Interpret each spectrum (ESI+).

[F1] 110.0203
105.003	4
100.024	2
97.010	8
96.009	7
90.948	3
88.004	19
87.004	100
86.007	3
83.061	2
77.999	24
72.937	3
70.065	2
Reads as magnesium adduct ion (MgC2H4N3O+). Estimated probability 0.91. It comes off at 3.4 min.

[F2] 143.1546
143.155	16	C8H19N2+ (precursor)
127.039	4
126.055	2
122.020	7
121.966	16
120.024	21
115.123	3
115.119	6
114.115	100
113.108	4
103.956	4
102.970	3
102.013	4
101.116	4
100.112	61	C6H14N+ (C2H5N lost)
99.044	13
98.097	11	C6H12N+ (C2H7N lost)
98.060	6
97.008	3
86.097	4
85.076	9	C4H9N2+ (C4H10 lost)
85.029	9
84.960	27
79.018	9
72.081	26	C4H10N+ (C4H9N lost)
71.050	4
70.013	5
55.055	4	C4H7+ (C4H12N2 lost)
C8H19N2+; most likely C8H18N2 as [M+H]+. No structure assigned. Estimated probability 0.84. It comes off at 3.4 min.

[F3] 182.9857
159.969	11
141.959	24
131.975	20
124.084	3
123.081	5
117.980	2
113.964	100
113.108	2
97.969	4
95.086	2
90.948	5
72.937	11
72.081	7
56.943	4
Likely inorganic or metal-containing ion. Estimated probability 0.80. It comes off at 3.4 min.

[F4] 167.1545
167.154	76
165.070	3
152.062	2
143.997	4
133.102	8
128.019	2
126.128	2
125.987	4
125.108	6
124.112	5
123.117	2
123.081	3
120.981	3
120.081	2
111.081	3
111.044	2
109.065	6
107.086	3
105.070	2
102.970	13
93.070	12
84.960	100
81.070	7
Tentative composition C10H19N2+. This spectrum alone may not be enough to confirm it. Much of the strong signal is not assigned to this ion. It comes off at 3.4 min.

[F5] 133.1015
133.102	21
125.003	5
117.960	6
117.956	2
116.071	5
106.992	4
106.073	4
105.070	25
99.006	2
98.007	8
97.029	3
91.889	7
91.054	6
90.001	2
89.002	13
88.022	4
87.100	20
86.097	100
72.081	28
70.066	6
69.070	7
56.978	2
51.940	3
Losses from the precursor: C2H4 to 105.070. Small ions: 105.070 C8H9+, 91.054 C7H7+. It comes off at 3.4 min.

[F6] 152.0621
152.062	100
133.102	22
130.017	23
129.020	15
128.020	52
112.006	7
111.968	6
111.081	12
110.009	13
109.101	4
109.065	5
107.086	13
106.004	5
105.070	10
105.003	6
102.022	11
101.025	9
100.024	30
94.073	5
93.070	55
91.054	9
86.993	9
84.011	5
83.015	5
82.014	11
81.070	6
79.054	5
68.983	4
Not annotated. It comes off at 3.5 min.

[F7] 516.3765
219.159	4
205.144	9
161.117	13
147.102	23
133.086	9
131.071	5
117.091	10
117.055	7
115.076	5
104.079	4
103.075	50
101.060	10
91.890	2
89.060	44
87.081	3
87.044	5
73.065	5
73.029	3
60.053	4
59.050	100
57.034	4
Small ions: 161.117 C8H17O3+, 147.102 C7H15O3+, 133.086 C6H13O3+, 131.071 C6H11O3+, 117.091 C6H13O2+, 117.055 C5H9O3+, 103.075 C5H11O2+, 101.060 C5H9O2+, 89.060 C4H9O2+, 87.044 C4H7O2+, 73.065 C4H9O+, 59.050 C3H7O+. Often a marker: 89.060 (polyethylene glycol unit); isomers are possible. It comes off at 3.5 min.

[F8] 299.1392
299.139	100	C17H19N2O3+ (precursor)
296.208	5
271.144	12	C16H19N2O2+ (CO lost)
244.308	5
241.144	6
226.111	5
220.777	5
173.026	5
164.921	28
129.091	11	C7H13O2+
99.044	15	C5H7O2+
89.879	4
89.060	14
85.029	64	C4H5O2+
74.097	6	C4H12N+
69.070	8	C5H9+
60.081	12	C3H10N+
Tentative composition C17H19N2O3+. This scan alone may not settle the call. Estimated probability 0.69. It comes off at 3.5 min.

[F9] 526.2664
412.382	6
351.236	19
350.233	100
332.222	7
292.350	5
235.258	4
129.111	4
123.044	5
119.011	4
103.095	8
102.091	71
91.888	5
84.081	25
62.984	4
Small ions: 102.091 C5H12NO+, 84.081 C5H10N+. Often a marker: 84.081 (lysine or pipecolate immonium); isomers are possible. It comes off at 3.5 min.

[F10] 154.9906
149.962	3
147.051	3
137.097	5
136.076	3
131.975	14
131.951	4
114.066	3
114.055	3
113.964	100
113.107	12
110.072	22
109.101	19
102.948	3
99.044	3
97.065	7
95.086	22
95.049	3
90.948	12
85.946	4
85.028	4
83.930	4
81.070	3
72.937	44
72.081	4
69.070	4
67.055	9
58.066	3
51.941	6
Reads as iron adduct ion (FeC4H7N2O+). Estimated probability 0.96. It comes off at 3.5 min.

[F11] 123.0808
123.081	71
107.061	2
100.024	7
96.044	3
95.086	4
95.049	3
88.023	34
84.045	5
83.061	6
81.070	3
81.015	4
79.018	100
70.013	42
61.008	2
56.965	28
C8H11O+; most likely C8H10O as [M+H]+. No structure assigned. It comes off at 3.5 min.

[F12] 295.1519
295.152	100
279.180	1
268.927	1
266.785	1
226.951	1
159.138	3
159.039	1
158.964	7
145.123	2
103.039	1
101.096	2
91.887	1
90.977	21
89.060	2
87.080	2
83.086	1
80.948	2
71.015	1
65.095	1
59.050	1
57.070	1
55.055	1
The ion is C14H24NaO5+. This ion alone may not settle the call. It comes off at 3.5 min.

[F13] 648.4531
638.349	2
495.248	3
454.822	3
428.777	2
254.110	3
253.733	3
205.143	3
191.128	7	C9H19O4+
177.113	3
161.117	4
147.102	30	C7H15O3+
145.086	4
143.107	2
134.090	4
133.086	34	C6H13O3+
131.071	3
117.055	6	C5H9O3+
104.105	2
103.971	2
103.075	28	C5H11O2+
101.060	14	C5H9O2+
90.063	5
89.060	100	C4H9O2+
87.044	14	C4H7O2+
73.065	4
68.878	2
60.053	3
59.050	57	C3H7O+
C30H66NO13+; most likely C30H62O13 as [M+NH4]+. No structure assigned. Likely class: Organooxygen compounds. Estimated probability 0.85. It comes off at 3.5 min.

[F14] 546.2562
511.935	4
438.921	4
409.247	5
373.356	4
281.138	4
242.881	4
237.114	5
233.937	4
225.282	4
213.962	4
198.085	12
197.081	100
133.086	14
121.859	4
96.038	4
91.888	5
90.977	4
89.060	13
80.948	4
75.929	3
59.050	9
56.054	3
Small ions: 133.086 C6H13O3+, 89.060 C4H9O2+, 59.050 C3H7O+. It comes off at 3.6 min.

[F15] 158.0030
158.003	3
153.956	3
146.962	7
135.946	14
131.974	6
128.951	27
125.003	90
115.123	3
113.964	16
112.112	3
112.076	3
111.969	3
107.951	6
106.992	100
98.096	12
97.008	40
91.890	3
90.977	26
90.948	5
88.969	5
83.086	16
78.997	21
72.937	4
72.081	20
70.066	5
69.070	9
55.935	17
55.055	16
Not annotated. It comes off at 3.6 min.

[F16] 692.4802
643.774	3
611.165	3
572.127	3
562.204	3
322.935	3
285.764	3
206.262	3
205.144	3
191.129	10	C9H19O4+
189.875	3
178.841	3
177.113	7	C8H17O4+
147.102	23	C7H15O3+
133.086	50	C6H13O3+
117.055	8	C5H9O3+
107.071	3
104.079	2
103.075	22	C5H11O2+
101.060	9	C5H9O2+
100.058	3
95.114	2
90.063	6
89.060	100	C4H9O2+
87.081	2
87.044	15	C4H7O2+
73.065	2
60.053	2
59.050	42	C3H7O+
C32H70NO14+; most likely C32H66O14 as [M+NH4]+. No structure assigned. Likely class: Organooxygen compounds. Estimated probability 0.72. It comes off at 3.6 min.

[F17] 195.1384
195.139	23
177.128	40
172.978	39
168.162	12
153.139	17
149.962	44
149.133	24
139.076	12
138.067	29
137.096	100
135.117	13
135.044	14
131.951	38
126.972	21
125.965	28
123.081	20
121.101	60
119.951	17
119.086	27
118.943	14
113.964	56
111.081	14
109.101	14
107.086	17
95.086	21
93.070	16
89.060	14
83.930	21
C12H19O2+; most likely C12H18O2 as [M+H]+. No structure assigned. It comes off at 3.6 min.

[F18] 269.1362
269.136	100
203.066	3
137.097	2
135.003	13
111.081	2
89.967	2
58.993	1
The ion is C12H22NaO5+. This ion alone may not settle the call. It comes off at 3.6 min.

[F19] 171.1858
171.186	18	C10H23N2+ (precursor)
150.014	7
148.977	9
143.150	8
142.147	100
141.139	3
132.004	3
130.967	6
130.008	2
128.144	6	C8H18N+ (C2H5N lost)
125.096	3
122.020	3
113.107	25	C6H13N2+ (C4H10 lost)
111.081	5
107.951	3
101.116	4
100.112	84	C6H14N+ (C4H9N lost)
97.008	3
89.940	3
89.071	5
88.953	5
88.039	3
86.097	6	C5H12N+ (C5H11N lost)
72.081	9	C4H10N+ (C6H13N lost)
72.045	3
C10H23N2+; most likely C10H22N2 as [M+H]+. No structure assigned. Estimated probability 0.88. It comes off at 3.6 min.
Ranked candidates for C10H22N2 [M+H]+: N,N,N',N'-tetraethylethene-1,2-diamine, CCN(C=CN(CC)CC)CC (0.17); other (0.83)

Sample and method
Species: Homo sapiens
Acquired on: Q Exactive
Study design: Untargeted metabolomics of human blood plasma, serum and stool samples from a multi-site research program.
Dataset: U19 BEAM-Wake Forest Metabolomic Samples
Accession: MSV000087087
